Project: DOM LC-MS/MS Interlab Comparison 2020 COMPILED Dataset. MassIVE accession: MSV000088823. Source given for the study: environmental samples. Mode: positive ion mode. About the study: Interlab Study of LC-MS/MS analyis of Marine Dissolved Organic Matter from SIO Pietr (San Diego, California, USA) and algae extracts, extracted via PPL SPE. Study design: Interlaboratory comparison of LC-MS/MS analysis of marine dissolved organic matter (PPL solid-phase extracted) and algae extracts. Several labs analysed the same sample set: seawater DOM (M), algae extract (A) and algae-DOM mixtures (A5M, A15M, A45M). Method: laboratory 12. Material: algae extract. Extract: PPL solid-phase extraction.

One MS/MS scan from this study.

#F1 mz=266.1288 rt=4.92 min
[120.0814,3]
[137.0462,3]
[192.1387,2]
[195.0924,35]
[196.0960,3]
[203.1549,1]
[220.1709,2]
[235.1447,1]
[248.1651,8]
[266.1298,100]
Ion formula probably C16H16N3O+.
Peaks:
266.1298 = C16H16N3O+ (precursor)
195.0924 = C13H11N2+ (loss of C3H5NO)
120.0814 = C8H10N+
